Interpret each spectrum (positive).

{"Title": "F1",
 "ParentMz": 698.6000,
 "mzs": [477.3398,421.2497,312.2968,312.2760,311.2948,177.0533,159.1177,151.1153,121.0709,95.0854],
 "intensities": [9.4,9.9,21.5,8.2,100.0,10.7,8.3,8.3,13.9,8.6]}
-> Small ions: 159.1177 C12H15+, 95.0854 C7H11+. Retention time: 491 s.

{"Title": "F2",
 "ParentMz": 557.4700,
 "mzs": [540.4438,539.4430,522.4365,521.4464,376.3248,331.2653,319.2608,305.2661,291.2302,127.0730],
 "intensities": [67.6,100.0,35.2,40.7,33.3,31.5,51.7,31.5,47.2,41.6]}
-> Mass differences fit NH3 to 540.4438. Retention time: 495 s.

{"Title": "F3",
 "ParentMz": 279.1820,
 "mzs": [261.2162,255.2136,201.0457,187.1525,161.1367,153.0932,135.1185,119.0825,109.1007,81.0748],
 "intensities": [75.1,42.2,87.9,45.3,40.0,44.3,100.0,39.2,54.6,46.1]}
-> Small ions: 109.1007 C8H13+. Retention time: 495 s.

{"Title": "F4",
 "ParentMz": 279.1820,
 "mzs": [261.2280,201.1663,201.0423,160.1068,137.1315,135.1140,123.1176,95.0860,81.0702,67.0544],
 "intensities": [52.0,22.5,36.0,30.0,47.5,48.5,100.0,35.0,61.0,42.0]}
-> Small ions: 123.1176 C9H15+, 95.0860 C7H11+, 81.0702 C6H9+, 67.0544 C5H7+. Retention time: 496 s.

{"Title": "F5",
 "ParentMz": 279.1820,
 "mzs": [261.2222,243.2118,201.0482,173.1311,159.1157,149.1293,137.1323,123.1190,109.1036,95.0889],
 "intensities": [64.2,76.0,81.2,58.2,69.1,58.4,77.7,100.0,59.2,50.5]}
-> Small ions: 137.1323 C10H17+. Retention time: 496 s.

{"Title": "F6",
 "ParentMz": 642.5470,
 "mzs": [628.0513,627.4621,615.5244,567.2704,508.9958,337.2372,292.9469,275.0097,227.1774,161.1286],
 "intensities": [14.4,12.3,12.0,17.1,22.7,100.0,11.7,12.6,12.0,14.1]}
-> Best ion formula, uncertain: C41H72NO4+. Retention time: 496 s.

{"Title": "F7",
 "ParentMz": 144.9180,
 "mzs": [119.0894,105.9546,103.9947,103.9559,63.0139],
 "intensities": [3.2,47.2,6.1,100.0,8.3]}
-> Likely inorganic or metal-containing ion. Retention time: 496 s.

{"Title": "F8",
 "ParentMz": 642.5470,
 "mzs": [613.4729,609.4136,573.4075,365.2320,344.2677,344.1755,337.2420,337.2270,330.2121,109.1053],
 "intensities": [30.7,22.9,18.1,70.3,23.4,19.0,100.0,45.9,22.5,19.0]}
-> Best ion formula, uncertain: C41H72NO4+. A better scan would help confirm this. Retention time: 497 s.

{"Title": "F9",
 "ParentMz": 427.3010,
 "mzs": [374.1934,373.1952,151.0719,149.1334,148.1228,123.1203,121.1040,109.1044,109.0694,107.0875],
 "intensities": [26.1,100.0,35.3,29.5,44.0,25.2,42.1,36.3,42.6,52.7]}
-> Small ions: 149.1334 C11H17+. Retention time: 497 s.

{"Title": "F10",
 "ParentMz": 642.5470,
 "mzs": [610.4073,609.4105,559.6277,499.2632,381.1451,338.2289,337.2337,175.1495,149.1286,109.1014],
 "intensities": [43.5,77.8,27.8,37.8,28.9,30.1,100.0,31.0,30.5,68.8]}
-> Best ion formula, uncertain: C41H72NO4+. Retention time: 497 s.

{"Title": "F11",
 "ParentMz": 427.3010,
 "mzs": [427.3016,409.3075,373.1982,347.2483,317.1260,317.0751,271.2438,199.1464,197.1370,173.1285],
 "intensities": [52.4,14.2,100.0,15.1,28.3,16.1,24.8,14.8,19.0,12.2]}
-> No confident match or formula. Retention time: 497 s.

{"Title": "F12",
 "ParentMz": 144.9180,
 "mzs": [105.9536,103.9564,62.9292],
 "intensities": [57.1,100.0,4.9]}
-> Likely inorganic or metal-containing ion. Retention time: 497 s.

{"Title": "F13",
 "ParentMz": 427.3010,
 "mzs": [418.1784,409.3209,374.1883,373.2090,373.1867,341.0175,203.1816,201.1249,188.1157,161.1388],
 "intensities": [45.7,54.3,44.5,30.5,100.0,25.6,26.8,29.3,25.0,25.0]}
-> Unknown. Retention time: 498 s.

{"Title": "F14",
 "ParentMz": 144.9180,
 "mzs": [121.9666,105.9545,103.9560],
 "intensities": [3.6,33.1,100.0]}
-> Likely inorganic or metal-containing ion. Retention time: 498 s.

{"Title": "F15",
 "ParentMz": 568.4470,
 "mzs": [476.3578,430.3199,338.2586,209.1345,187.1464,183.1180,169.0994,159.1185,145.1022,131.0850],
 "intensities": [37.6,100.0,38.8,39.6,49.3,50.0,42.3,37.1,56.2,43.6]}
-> Small ions: 145.1022 C11H13+. Retention time: 498 s.

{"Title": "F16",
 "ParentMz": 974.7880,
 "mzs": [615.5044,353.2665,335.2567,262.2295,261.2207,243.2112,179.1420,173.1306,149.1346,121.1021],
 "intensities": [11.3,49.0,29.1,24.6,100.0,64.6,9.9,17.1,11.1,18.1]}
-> Small ions: 121.1021 C9H13+. Retention time: 499 s.

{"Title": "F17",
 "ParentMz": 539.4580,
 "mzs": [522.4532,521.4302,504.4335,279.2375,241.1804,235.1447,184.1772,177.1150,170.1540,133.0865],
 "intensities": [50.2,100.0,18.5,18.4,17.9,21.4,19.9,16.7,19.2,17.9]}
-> Small ions: 133.0865 C6H13O3+. Retention time: 499 s.

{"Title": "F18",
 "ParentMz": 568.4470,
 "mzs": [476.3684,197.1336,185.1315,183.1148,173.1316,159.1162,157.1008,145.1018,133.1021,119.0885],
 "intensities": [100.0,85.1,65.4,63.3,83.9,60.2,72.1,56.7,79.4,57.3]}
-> Small ions: 145.1018 C11H13+, 133.1021 C10H13+. Retention time: 499 s.

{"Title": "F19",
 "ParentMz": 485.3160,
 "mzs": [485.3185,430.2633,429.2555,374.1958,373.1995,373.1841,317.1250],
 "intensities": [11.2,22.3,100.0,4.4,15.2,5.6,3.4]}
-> Ranked ion formulas (unconfirmed): C23H51O6P2+, score 0.17. Retention time: 499 s.

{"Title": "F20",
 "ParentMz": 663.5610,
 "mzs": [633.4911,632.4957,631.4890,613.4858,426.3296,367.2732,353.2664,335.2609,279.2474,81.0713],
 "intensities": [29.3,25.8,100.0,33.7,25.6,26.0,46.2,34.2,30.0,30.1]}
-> No confident match or formula. Retention time: 499 s.

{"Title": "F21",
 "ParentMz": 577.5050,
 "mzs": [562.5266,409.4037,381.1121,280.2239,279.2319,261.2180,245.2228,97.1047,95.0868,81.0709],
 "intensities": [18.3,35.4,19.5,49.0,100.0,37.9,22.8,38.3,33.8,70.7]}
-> No confident match or formula. Retention time: 499 s.

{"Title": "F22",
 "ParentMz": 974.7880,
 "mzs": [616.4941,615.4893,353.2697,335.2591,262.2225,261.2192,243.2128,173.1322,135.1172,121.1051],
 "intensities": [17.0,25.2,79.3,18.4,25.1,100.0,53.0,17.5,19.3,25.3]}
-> Small ions: 173.1322 C13H17+, 135.1172 C10H15+. Retention time: 500 s.

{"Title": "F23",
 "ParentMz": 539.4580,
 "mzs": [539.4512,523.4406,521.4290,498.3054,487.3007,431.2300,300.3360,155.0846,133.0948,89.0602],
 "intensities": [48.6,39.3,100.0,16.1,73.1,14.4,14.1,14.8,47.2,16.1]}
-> Small ions: 89.0602 C4H9O2+. Retention time: 500 s.

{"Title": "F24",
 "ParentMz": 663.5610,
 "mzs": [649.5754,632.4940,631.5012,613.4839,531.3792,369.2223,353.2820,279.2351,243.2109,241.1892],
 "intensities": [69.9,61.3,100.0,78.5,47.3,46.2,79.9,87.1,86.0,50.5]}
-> Unknown. Retention time: 500 s.

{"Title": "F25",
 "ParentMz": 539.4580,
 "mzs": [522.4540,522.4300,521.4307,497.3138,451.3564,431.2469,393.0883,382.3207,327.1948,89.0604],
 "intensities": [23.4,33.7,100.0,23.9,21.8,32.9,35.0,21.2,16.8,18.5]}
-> Mass differences fit NH3 to 522.4300. Small ions: 89.0604 C4H9O2+. Retention time: 501 s.

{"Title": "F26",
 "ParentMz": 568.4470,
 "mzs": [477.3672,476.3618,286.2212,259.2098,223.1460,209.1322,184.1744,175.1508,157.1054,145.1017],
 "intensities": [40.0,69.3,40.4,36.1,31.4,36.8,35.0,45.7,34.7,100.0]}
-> Small ions: 145.1017 C11H13+. Retention time: 501 s.

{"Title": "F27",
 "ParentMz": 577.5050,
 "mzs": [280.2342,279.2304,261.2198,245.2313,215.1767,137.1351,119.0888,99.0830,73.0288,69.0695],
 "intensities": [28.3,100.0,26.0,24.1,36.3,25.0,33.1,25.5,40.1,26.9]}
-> Small ions: 73.0288 C3H5O2+, 69.0695 C5H9+. Retention time: 501 s.

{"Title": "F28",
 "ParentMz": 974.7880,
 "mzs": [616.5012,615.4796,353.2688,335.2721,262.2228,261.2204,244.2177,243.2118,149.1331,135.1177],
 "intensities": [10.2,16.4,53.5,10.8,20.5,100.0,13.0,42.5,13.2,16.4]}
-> Small ions: 149.1331 C11H17+, 135.1177 C10H15+. Retention time: 501 s.

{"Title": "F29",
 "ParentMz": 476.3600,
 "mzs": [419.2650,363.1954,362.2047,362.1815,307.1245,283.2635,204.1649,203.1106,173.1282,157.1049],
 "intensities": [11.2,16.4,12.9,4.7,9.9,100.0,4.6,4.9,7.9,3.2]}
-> Best ion formula, uncertain: C25H50NO7+. Retention time: 502 s.
Annotated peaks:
  m/z 283.2635 C18H35O2+

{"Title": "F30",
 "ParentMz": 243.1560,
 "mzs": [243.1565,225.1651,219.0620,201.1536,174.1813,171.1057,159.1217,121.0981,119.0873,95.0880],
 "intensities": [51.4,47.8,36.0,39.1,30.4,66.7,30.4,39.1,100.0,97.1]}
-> No confident match or formula. Retention time: 503 s.

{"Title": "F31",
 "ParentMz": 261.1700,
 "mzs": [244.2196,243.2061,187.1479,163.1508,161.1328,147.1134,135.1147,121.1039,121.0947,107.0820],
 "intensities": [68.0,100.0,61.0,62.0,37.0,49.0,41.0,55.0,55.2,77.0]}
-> Best ion formula, uncertain: C13H25O5+. The call may need more than this one scan. Retention time: 503 s.

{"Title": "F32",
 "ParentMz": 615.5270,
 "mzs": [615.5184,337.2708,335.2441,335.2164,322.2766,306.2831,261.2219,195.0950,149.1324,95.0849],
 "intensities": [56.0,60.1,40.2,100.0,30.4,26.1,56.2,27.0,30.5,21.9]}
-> Small ions: 149.1324 C11H17+. Retention time: 503 s.

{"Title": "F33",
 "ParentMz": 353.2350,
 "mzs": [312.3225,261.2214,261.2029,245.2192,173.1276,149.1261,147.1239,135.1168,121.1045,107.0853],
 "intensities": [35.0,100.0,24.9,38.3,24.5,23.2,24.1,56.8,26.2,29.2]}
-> Small ions: 147.1239 C5H15N4O+, 135.1168 C10H15+, 107.0853 C8H11+. Retention time: 503 s.

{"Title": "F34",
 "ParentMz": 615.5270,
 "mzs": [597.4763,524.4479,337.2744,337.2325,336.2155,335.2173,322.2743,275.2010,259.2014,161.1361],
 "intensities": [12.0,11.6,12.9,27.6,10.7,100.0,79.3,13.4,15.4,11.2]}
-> Unassigned. Retention time: 504 s.

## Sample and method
Species: Lecanicillium psalliotae
MS platform: Xevo TQ MS
Study design: Pure cultures of the hyperparasitic fungus Lecanicillium psalliotae were grown on different solid substrates (oats, brown rice, white rice, coffee) to compare their metabolite profiles. Runs include blanks and a pooled QC.
Strain: H35
Medium: oats
Title: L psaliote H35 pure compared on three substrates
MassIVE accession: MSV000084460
